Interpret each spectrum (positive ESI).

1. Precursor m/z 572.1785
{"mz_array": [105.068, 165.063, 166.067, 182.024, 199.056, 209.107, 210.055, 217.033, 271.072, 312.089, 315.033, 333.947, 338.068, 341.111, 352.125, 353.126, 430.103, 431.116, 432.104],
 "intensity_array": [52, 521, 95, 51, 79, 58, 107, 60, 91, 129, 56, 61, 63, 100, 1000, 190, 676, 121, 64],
 "assignment": ["", "C6H10N2NaO2+", "", "C6H9NNaO2S+", "", "C9H18N2NaS+", "", "", "", "", "", "", "", "", "", "", "", "", ""]}
Result: [M+Na]+ of C24H31N5O8S; a weak lead is CCN1CCN(C(=O)NC(C(=O)NC(C(=O)OC)C2NC(C(=O)O)C(C)(C)S2)c2ccccc2)C(=O)C1=O or something close to it. (p = 0.53). It comes off at 4.2 min.
Possible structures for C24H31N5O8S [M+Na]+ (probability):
  CCN1CCN(C(=O)NC(C(=O)NC(C(=O)OC)C2NC(C(=O)O)C(C)(C)S2)c2ccccc2)C(=O)C1=O (0.53)
  something else (0.47)

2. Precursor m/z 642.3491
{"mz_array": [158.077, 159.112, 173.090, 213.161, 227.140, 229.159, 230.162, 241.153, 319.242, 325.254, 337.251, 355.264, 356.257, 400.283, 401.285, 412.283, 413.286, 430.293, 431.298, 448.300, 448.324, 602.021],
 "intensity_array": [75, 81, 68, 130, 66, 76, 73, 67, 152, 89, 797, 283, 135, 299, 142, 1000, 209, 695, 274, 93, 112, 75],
 "assignment": ["", "", "", "", "", "C16H21O+", "", "", "", "", "C24H33O+", "", "C23H34NO2+", "C25H38NO3+", "", "C26H38NO3+", "", "C26H40NO4+", "", "", "C23H46NO7+ (loss of C9H6O5)", ""]}
Result: [M+H]+ of C32H51NO12; a weak lead is CC(CCC(=O)NCC(=O)O)C1CCC2C3C(O)CC4CC(OC5OC(C(=O)O)C(O)C(O)C5O)CCC4(C)C3CC(O)C12C or something close to it. Likely class: Steroids and steroid derivatives. (p = 0.52). It comes off at 4.4 min.
Possible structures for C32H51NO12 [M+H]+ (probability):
  CC(CCC(=O)NCC(=O)O)C1CCC2C3C(O)CC4CC(OC5OC(C(=O)O)C(O)C(O)C5O)CCC4(C)C3CC(O)C12C (0.37)
  CC(CCC(=O)NCC(=O)O)C1CCC2C3C(O)CC4CC(O)CCC4(C)C3CC(OC3OC(C(=O)O)C(O)C(O)C3O)C12C (in silico) (0.04)
  CC(CCC(=O)NCC(=O)O)C1CCC2C3CCC4CC(OC5OC(C(=O)O)C(O)C(O)C5O)CC(O)C4(C)C3CC(O)C12C (0.04)
  something else (0.55)

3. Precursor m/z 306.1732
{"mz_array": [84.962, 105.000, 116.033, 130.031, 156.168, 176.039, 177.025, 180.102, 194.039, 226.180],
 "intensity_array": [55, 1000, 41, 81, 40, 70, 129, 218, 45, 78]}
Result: Tentative formulas, best first: C14H28NO4S+ (score 0.10, explains 46%). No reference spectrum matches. It comes off at 4.6 min.

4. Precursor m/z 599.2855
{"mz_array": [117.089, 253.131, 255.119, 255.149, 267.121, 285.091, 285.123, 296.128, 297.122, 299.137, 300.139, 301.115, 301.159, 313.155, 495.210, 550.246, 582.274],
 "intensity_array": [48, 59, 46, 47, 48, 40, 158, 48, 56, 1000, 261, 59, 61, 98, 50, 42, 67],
 "assignment": ["", "C16H17N2O+", "", "C16H19N2O+", "", "", "C16H17N2O3+", "C18H18NO3+", "C17H17N2O3+", "C17H19N2O3+", "", "", "", "", "", "", ""]}
Result: Ion formula probably C34H39N4O6+. Likely class: Tetrapyrroles and derivatives. (p = 0.79). It comes off at 4.7 min.
Possible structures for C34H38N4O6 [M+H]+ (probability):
  CN1CCC23c4c5ccc(O)c4OC2C(=NN=C2CCC4(O)C6Cc7ccc(O)c8c7C4(CCN6C)C2O8)CCC3(O)C1C5 (0.30)
  C=CC1=C(C)C(=Cc2[nH]c(CC3=C(CCCC(=O)O)C4(C)CC=C5C(=CC4=N3)NC(=O)C5C)c(CCC(=O)O)c2C)NC1=O (in silico) (0.03)
  something else (0.67)

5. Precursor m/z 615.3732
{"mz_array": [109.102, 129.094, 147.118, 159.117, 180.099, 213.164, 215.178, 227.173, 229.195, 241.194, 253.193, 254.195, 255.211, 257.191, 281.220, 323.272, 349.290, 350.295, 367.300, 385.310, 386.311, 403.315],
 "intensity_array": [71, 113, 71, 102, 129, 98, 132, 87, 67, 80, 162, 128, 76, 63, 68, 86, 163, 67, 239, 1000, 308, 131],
 "assignment": ["", "", "", "", "", "", "C16H23+", "", "C17H25+", "C18H25+", "C19H25+", "", "", "", "", "C24H35+", "", "", "", "C26H41O2+", "", ""]}
Result: Likely formula C32H54O11 ([M+H]+, ion C32H55O11+). Likely class: Steroids and steroid derivatives. A better scan would help confirm this. (p = 0.75). It comes off at 4.7 min.

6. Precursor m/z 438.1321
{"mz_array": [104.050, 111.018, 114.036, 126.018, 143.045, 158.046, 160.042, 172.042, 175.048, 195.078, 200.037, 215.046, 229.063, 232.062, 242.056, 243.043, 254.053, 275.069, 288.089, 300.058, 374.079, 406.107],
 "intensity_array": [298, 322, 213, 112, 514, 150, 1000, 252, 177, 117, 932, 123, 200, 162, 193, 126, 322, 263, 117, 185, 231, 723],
 "assignment": ["C7H6N+", "C4H3N2O2+", "C5H8NS+", "C5H4NO3+", "C5H7N2O3+", "", "C6H10NO2S+", "C7H10NO2S+", "", "C6H15N2O3S+", "C8H10NO3S+", "", "", "", "", "", "C13H8N3O3+ (loss of C6H16O4S)", "", "C12H18NO5S+ (loss of C7H6N2O2)", "", "C17H16N3O5S+ (loss of C2H8O2)", ""]}
Result: Likely formula C19H23N3O7S ([M+H]+, ion C19H24N3O7S+). (p = 0.86). It comes off at 4.8 min.

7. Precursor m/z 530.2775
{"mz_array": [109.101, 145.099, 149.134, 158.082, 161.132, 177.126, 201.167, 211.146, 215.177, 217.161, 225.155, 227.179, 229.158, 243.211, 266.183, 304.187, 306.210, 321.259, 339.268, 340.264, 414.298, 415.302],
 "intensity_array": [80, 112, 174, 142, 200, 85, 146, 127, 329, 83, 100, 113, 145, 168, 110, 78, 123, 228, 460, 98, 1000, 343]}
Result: Fragments with one fitting formula: 109.101 C8H13+. No confident formula. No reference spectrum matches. It comes off at 4.8 min.

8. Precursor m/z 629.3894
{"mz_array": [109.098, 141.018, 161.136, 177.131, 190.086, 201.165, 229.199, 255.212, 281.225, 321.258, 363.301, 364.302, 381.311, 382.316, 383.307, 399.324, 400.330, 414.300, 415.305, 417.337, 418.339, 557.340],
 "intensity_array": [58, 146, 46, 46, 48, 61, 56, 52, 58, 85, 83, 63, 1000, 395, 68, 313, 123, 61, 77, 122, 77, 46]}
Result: The ion is C33H57O11+. A better scan would help confirm this. It comes off at 4.9 min.

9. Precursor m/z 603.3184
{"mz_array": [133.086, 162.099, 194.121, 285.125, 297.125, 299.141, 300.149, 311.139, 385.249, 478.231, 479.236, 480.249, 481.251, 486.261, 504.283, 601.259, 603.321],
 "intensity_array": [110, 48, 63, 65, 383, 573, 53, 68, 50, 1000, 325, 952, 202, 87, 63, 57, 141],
 "assignment": ["", "", "", "C21H17O+", "C22H17O+", "C22H19O+", "C20H18N3+", "C18H19N2O3+", "C28H33O+", "C27H32N3O5+ (loss of C7H11NO)", "", "", "", "C31H36NO4+ (loss of C3H7N3O2)", "C30H38N3O4+ (loss of C4H5NO2)", "", "precursor"]}
Result: Likely formula C34H42N4O6 ([M+H]+, ion C34H43N4O6+). Likely class: Tetrapyrroles and derivatives. (p = 0.89). It comes off at 5.0 min.
Possible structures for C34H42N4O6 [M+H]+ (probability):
  C=CC1=C(C)C(Cc2[nH]c(C=C3N=C(CC4NC(=O)C(C)C4=CC)C(C)=C3CCC(=O)O)c(CCC(=O)OC)c2C)NC1=O (0.16)
  something else (0.84)

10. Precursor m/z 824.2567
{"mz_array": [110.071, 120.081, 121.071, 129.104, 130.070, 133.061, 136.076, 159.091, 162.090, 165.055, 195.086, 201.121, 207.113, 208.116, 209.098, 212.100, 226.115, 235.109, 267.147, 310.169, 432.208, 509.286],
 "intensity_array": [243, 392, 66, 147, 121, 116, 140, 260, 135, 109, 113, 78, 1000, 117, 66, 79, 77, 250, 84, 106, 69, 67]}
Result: Fragments with one fitting formula: 159.091 C10H11N2+, 136.076 C8H10NO+. Commonly read as 159.091 (tryptophan immonium), though other structures fit. No confident formula. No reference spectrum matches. It comes off at 5.1 min.

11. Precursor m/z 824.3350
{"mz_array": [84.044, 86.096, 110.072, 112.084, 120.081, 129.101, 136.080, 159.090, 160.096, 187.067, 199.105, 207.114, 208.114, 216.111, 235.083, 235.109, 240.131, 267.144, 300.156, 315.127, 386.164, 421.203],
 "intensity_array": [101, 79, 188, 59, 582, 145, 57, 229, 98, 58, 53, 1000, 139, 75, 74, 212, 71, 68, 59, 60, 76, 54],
 "assignment": ["C4H6NO+", "C5H12N+", "", "", "C8H10N+", "C6H13N2O+", "", "C10H11N2+", "", "", "", "C11H20KO+", "", "", "C10H16KN2O2+", "", "C7H19KN7+", "", "", "C12H19N4O6+", "", ""]}
Result: Ion formula probably C41H51KN7O9+. (p = 0.52). It comes off at 5.2 min.

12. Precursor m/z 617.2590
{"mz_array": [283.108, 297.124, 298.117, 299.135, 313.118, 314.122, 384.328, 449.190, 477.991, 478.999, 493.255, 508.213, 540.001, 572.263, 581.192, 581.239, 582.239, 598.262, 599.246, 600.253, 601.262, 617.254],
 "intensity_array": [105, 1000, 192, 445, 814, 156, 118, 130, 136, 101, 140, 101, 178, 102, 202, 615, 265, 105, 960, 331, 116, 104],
 "assignment": ["C16H15N2O3+", "C20H15N3+•", "C16H16N3O3+", "C14H21NO6+•", "C17H17N2O4+", "", "", "C22H29N2O8+ (loss of C11H8N2)", "", "", "", "", "", "", "", "C33H33N4O6+ (loss of 2 H2O)", "", "", "C33H35N4O7+ (loss of H2O)", "C33H36N4O7+•", "", "precursor"]}
Result: Ion formula probably C33H37N4O8+. A better scan would help confirm this. (p = 0.75). It comes off at 5.2 min.

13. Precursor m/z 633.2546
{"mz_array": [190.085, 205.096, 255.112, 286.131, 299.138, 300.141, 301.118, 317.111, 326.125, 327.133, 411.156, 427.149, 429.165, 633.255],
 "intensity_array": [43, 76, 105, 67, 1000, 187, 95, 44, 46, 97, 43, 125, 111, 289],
 "assignment": ["C11H12NO2+", "C11H13N2O2+", "C15H15N2O2+", "", "C17H19N2O3+", "", "C16H17N2O4+", "C16H17N2O5+", "C21H16N3O+", "C18H19N2O4+", "C27H23O4+", "", "", "precursor"]}
Result: Ion formula probably C33H37N4O9+. (p = 0.66). It comes off at 5.2 min.

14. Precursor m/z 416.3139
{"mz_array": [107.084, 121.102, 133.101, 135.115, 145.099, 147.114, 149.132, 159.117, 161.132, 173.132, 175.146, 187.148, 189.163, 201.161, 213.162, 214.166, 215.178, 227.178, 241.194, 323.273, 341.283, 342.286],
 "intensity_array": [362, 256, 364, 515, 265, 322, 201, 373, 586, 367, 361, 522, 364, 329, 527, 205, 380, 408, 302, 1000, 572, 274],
 "assignment": ["C8H11+", "", "C10H13+", "", "", "", "C11H17+", "C12H15+", "C12H17+", "C13H17+", "C13H19+", "C14H19+", "C14H21+", "", "C16H21+", "", "C16H23+", "C17H23+ (loss of C9H19NO3)", "C18H25+ (loss of C8H17NO3)", "C24H35+ (loss of C2H7NO3)", "C24H37O+ (loss of C2H5NO2)", ""]}
Result: [M+H-H2O]+ of C26H43NO4; probably Glycolithocholic acid, CC(CCC(=O)NCC(=O)O)C1CCC2C3CCC4CC(O)CCC4(C)C3CCC12C or a near isomer. Likely class: Steroids and steroid derivatives. (p = 0.88). It comes off at 5.3 min.
Possible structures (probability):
  Glycolithocholic acid, CC(CCC(=O)NCC(=O)O)C1CCC2C3CCC4CC(O)CCC4(C)C3CCC12C as [M+H-H2O]+ (0.31)
  CC(CCC(=O)NCC(=O)O)C1CCC2C3CCC4CC=CCC4(C)C3CCC12C as [M+H]+ (in silico) (0.03)
  something else (0.66)

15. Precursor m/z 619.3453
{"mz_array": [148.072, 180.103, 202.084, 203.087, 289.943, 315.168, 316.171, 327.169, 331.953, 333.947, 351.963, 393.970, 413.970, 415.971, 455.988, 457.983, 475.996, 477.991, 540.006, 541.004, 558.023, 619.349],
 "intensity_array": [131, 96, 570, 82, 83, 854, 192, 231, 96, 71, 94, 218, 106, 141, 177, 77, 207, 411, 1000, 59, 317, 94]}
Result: Ion formula probably C33H48N4NaO6+. This spectrum alone may not be enough to confirm it. Much of the strong signal is not assigned to this ion. It comes off at 5.4 min.

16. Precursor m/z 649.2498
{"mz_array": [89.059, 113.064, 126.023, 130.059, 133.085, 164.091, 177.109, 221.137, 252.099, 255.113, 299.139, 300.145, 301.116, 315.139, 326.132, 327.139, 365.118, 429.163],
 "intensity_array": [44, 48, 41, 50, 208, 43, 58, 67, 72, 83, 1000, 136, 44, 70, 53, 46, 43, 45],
 "assignment": ["", "", "", "", "", "C6H14NO4+", "", "", "", "", "", "", "C16H17N2O4+", "C13H24NaO7+", "", "C14H24NaO7+", "C16H22NaO8+", ""]}
Result: Ion formula probably C36H38N2NaO8+. This spectrum alone may not be enough to confirm it. (p = 0.52). It comes off at 5.4 min.
Possible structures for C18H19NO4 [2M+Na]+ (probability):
  Coumarin 314, CCOC(=O)c1cc2cc3c4c(c2oc1=O)CCCN4CCC3 (0.30)
  something else (0.70)

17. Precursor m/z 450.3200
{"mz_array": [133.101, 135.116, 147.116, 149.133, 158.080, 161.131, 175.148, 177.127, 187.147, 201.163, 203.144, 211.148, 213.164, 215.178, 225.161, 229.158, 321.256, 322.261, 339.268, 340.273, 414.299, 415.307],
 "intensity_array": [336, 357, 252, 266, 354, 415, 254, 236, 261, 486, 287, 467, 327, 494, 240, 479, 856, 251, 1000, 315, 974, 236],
 "assignment": ["C10H13+", "C10H15+", "C11H15+", "", "C7H12NO3+ (*C(C)CCC(=O)NCC(=O)O)", "C12H17+", "", "C12H17O+", "C14H19+", "C15H21+", "", "", "", "C16H23+", "", "C16H21O+", "C24H33+ (loss of C2H11NO5)", "", "C24H35O+ (loss of C2H9NO4)", "", "C26H40NO3+ (loss of 2 H2O)", "C26H41NO3+•"]}
Result: Likely Glycoursodeoxycholic acid, CC(CCC(=O)NCC(=O)O)C1CCC2C3C(O)CC4CC(O)CCC4(C)C3CCC12C (C26H43NO5, [M+H]+). Likely class: Steroids and steroid derivatives. (p = 0.81). It comes off at 5.4 min.
Possible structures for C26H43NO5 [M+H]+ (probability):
  Glycoursodeoxycholic acid, CC(CCC(=O)NCC(=O)O)C1CCC2C3C(O)CC4CC(O)CCC4(C)C3CCC12C (0.81)
  glycodeoxycholic acid, CC(CCC(=O)NCC(=O)O)C1CCC2C3CCC4CC(O)CCC4(C)C3CC(O)C12C (0.03)
  something else (0.16)

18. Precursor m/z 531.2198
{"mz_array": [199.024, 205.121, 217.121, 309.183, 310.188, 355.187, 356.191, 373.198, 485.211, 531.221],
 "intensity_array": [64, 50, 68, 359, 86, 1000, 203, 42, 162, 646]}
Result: Precursor loses C6H8O6 to 355.187. Tentative formulas, best first: C27H32N4NaO6+ (score 0.09, explains 91%). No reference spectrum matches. It comes off at 5.4 min.

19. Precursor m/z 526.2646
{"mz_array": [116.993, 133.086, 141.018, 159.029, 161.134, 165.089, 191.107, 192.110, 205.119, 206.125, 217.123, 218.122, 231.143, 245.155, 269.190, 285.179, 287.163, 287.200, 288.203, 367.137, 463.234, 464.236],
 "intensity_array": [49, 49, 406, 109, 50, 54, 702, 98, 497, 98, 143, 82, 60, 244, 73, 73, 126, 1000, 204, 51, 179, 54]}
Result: Ion formula probably C26H40NO10+. Another ion of the same compound would help confirm this. It comes off at 5.4 min.

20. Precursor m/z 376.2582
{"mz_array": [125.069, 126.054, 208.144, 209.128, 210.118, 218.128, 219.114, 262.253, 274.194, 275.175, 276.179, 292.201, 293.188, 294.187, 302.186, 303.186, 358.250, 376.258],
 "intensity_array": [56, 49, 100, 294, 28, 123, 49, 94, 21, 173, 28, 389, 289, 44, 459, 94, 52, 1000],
 "assignment": ["C6H9N2O+", "C6H8NO2+", "C11H18N3O+ (loss of C10H16O2)", "C11H17N2O2+ (loss of C10H17NO)", "", "C12H16N3O+ (loss of C9H18O2)", "", "C18H32N+ (loss of C3H2N2O3)", "", "C16H23N2O2+ (loss of C5H11NO)", "", "C16H26N3O2+ (loss of C5H8O)", "", "", "", "", "", "precursor"]}
Result: [M+H]+ of C21H33N3O3; best candidate, uncertain: CC(C)(C)C(=O)Nc1cc(NC(=O)C(C)(C)C)cc(NC(=O)C(C)(C)C)c1. Likely class: Benzene and substituted derivatives. (p = 0.70). It comes off at 5.5 min.
Possible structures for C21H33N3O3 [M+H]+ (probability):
  CC(C)(C)C(=O)Nc1cc(NC(=O)C(C)(C)C)cc(NC(=O)C(C)(C)C)c1 (0.70)
  something else (0.30)

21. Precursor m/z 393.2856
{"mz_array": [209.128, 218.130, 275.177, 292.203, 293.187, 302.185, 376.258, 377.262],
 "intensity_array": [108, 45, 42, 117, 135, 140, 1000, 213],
 "assignment": ["C11H17N2O2+ (loss of C10H20N2O)", "", "", "C18H28O3+•", "C19H23N3+•", "C19H26O3+•", "C21H34N3O3+ (loss of NH3)", ""]}
Result: [M+NH4]+ of C21H33N3O3; best candidate, uncertain: CC(C)(C)C(=O)Nc1cc(NC(=O)C(C)(C)C)cc(NC(=O)C(C)(C)C)c1. (p = 0.67). It comes off at 5.5 min.
Possible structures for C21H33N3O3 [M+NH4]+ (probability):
  CC(C)(C)C(=O)Nc1cc(NC(=O)C(C)(C)C)cc(NC(=O)C(C)(C)C)c1 (0.67)
  N-[3,5-bis(2-methylbutanoylamino)phenyl]-2-methylbutanamide, CCC(C)C(=O)Nc1cc(NC(=O)C(C)CC)cc(NC(=O)C(C)CC)c1 (0.05)
  something else (0.28)

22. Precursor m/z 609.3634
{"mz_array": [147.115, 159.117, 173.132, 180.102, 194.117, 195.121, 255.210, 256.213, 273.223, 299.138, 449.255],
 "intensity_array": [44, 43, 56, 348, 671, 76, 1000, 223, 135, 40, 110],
 "assignment": ["", "", "C13H17+", "", "C11H16NO2+", "", "C19H27+", "", "", "C17H19N2O3+", "C31H33N2O+ (loss of C3H16N2O5)"]}
Result: Ion formula probably C34H49N4O6+. A better scan would help confirm this. (p = 0.72). It comes off at 5.7 min.

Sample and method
Source: Homo sapiens
Mass spectrometer: maXis
This injection: material: plasma
Study: S aureus infection biomarkers
Accession: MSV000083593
